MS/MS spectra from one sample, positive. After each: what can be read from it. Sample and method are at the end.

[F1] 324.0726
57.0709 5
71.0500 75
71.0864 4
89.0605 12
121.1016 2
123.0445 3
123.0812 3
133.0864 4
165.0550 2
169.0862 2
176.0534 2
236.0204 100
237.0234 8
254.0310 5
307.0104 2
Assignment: Formula candidates: C14H14NO8+ 0.72; C9H19NNaO8S+ 0.18; C15H18NO3S2+ 0.10. If right, neutral C14H13NO8, [M+H]+. Fragments with one fitting formula: 89.0605 C4H9O2+, 71.0500 C4H7O+. Retention 17.6 min.

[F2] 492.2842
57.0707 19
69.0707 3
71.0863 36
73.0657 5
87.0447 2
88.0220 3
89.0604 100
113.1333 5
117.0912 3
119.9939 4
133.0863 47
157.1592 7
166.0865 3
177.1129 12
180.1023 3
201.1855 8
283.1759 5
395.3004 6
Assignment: Tentatively CCCCCCCCOCCOCCOCCOCCOCCOCCOS(=O)(=O)O or a related isomer (C20H42O10S, [M+NH4]+). Likely class: Organic sulfuric acids and derivatives. Retention 17.7 min.
Structure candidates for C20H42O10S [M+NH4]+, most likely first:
- CCCCCCCCOCCOCCOCCOCCOCCOCCOS(=O)(=O)O (42%)
- other (58%)

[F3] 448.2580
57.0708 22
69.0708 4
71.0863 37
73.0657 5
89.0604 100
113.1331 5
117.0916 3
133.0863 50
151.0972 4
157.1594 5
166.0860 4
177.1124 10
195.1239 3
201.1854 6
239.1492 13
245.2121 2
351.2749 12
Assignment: Tentatively CCCCCCCCOCCOCCOCCOCCOCCOS(=O)(=O)O or a related isomer (C18H38O9S, [M+NH4]+). Likely class: Organic sulfuric acids and derivatives. Retention 17.7 min.
Structure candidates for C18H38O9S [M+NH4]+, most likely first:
- CCCCCCCCOCCOCCOCCOCCOCCOS(=O)(=O)O (36%)
- other (64%)

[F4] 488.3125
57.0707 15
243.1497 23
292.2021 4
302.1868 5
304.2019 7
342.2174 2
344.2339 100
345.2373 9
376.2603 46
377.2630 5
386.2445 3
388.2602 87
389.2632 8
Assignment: Fragment formulas: 388.2602 C22H34N3O3+, 376.2603 C21H34N3O3+, 344.2339 C20H30N3O2+, 243.1497 C15H19N2O+. Ion formula probably C27H42N3O5+. Retention 17.8 min.

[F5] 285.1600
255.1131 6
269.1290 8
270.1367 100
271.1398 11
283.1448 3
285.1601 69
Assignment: Ion C17H21N2O2+, likely [M+H]+ of C17H20N2O2; structure open. This scan alone may not settle the call. Retention 18.1 min.

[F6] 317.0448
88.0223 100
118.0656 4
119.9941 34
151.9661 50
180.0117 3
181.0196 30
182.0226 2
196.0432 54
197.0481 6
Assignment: Formula candidates: C11H13N2O7S+ 0.49. Retention 18.2 min.

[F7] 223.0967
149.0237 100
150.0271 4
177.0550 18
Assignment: Likely Diethyl phthalate, CCOC(=O)c1ccccc1C(=O)OCC (C12H14O4, [M+H]+). This scan alone may not settle the call. Retention 18.5 min.
Structure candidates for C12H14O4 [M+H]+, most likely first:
- Diethyl phthalate, CCOC(=O)c1ccccc1C(=O)OCC (80%)
- other (20%)

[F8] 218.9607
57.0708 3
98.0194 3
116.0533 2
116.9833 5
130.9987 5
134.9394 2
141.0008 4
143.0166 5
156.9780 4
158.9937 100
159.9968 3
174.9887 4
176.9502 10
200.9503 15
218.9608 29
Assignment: Peaks explained: 200.9503 C7H5OS3+, 176.9502 C5H5OS3+, 158.9937 C6H7OS2+, 143.0166 C6H7O2S+. Ion formula probably C7H7O2S3+. Retention 18.5 min.
Structure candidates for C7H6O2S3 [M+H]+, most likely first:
- CC(=O)c1sc(=S)sc1C(C)=O (in silico) (12%)
- other (88%)

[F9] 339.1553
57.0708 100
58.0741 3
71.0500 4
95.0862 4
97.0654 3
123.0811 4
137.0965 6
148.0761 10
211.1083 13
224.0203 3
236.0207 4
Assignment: Formula candidates: C16H23N2O6+ 0.54. If right, neutral C16H22N2O6, [M+H]+. Under C16H23N2O6+: assigned ions: 211.1083 C10H15N2O3+, 57.0708 C4H9+. Retention 18.6 min.

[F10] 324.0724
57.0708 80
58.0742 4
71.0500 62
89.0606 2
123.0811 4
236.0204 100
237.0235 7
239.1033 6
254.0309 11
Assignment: Fragment formulas: 254.0309 C11H12NO2S2+, 236.0204 C11H10NOS2+, 71.0500 C4H7O+, 57.0708 C4H9+. Ion formula probably C15H18NO3S2+. Retention 18.6 min.

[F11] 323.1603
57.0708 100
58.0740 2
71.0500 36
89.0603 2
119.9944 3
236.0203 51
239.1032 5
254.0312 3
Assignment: Fragments with one fitting formula: 71.0500 C4H7O+, 57.0708 C4H9+. Retention 18.7 min.

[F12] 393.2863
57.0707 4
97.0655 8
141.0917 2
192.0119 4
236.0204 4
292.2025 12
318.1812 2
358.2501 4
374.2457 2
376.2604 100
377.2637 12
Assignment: Assigned ions: 376.2604 C21H34N3O3+, 292.2025 C16H26N3O2+, 97.0655 C6H9O+. Tentatively CC(C)(C)C(=O)Nc1cc(NC(=O)C(C)(C)C)cc(NC(=O)C(C)(C)C)c1 or a related isomer (C21H33N3O3, [M+NH4]+). Retention 18.7 min.
Structure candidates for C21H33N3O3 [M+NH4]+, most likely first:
- CC(C)(C)C(=O)Nc1cc(NC(=O)C(C)(C)C)cc(NC(=O)C(C)(C)C)c1 (38%)
- N-[3,5-bis(2-methylbutanoylamino)phenyl]-2-methylbutanamide, CCC(C)C(=O)Nc1cc(NC(=O)C(C)CC)cc(NC(=O)C(C)CC)c1 (5%)
- other (57%)

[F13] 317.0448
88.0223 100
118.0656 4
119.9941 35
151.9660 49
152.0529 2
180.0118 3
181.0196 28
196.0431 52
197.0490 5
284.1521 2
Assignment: Formula candidates: C11H13N2O7S+ 0.52. If right, neutral C11H12N2O7S, [M+H]+. Retention 18.9 min.

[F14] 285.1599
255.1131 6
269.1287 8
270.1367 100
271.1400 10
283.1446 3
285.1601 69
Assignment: Ion C17H21N2O2+, likely [M+H]+ of C17H20N2O2; structure open. This scan alone may not settle the call. Retention 19.0 min.

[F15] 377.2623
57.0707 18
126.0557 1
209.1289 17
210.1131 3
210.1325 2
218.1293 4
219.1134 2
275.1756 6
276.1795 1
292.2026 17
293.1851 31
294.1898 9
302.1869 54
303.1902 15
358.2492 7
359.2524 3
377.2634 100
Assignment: [M+H]+ of C21H33N3O3; best candidate, uncertain: CC(C)(C)C(=O)Nc1cc(NC(=O)C(C)(C)C)cc(NC(=O)C(C)(C)C)c1. What was isolated is the M+1 isotope of that ion. Retention 19.2 min.

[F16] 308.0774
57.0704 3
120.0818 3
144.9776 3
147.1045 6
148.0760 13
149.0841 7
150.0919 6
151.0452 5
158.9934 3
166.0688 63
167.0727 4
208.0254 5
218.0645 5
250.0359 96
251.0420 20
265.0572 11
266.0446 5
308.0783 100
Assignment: Ion formula probably C15H18NO2S2+. Retention 19.5 min.

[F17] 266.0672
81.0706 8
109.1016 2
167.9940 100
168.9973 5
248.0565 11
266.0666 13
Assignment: Assigned ions: 248.0565 C13H14NS2+, 167.9940 C7H6NS2+, 81.0706 C6H9+. Tentatively 2-(1,3-benzothiazol-2-ylsulfanyl)cyclohexan-1-ol, OC1CCCCC1Sc1nc2ccccc2s1 or a related isomer (C13H15NOS2, [M+H]+). Likely class: Benzothiazoles. Retention 20.8 min.
Structure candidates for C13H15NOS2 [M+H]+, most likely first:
- 2-(1,3-benzothiazol-2-ylsulfanyl)cyclohexan-1-ol, OC1CCCCC1Sc1nc2ccccc2s1 (40%)
- other (60%)

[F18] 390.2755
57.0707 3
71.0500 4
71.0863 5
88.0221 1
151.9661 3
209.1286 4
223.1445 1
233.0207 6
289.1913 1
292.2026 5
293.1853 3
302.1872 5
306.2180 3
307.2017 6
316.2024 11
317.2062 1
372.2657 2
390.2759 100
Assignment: Ion C22H36N3O3+, likely [M+H]+ of C22H35N3O3; structure open. Likely class: Benzene and substituted derivatives. Retention 20.9 min.
Structure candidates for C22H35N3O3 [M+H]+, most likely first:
- CCC(C)(C)C(=O)Nc1cc(NC(=O)C(C)(C)C)cc(NC(=O)C(C)(C)C)c1 (10%)
- CC(C)(C)CC(=O)Nc1cc(NC(=O)C(C)(C)C)cc(NC(=O)C(C)(C)C)c1 (8%)
- other (82%)

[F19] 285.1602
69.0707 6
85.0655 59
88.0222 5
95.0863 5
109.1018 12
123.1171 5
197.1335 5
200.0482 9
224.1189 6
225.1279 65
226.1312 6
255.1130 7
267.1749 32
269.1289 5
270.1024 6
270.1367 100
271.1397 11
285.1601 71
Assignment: Ion formula probably C17H21N2O2+. Retention 20.9 min.

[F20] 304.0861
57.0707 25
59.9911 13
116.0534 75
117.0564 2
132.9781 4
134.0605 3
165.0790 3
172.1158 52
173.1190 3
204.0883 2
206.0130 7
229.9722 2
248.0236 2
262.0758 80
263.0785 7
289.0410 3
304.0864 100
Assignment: Formula candidates: C12H18NO6S+ 0.35. Neutral losses: C2H2O to 262.0758. Fragments with one fitting formula: 57.0707 C4H9+. Retention 21.2 min.

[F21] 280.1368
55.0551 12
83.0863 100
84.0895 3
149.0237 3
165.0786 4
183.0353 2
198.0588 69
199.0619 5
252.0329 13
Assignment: Ion formula probably C15H22NO2S+. Retention 21.5 min.

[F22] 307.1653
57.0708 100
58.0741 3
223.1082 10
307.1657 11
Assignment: Ion formula probably C16H23N2O4+. Retention 21.6 min.

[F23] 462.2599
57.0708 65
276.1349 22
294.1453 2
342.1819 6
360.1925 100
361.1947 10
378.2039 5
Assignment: Fragment formulas: 360.1925 C19H26N3O4+, 276.1349 C14H18N3O3+, 57.0708 C4H9+. Ion formula probably C24H36N3O6+. Retention 22.0 min.

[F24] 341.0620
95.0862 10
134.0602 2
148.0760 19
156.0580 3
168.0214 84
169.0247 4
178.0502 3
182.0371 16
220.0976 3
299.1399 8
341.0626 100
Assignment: Ion formula probably C16H16Cl2FN2O+. Retention 22.3 min.

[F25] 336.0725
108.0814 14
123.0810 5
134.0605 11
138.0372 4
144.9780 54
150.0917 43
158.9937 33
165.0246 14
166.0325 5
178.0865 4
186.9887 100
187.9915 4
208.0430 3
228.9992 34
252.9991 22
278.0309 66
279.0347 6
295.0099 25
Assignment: Ion formula probably C16H18NO3S2+. Retention 22.4 min.

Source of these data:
Source given for the study: environmental samples
Sample: method: hydroxyl derivatization
Dataset: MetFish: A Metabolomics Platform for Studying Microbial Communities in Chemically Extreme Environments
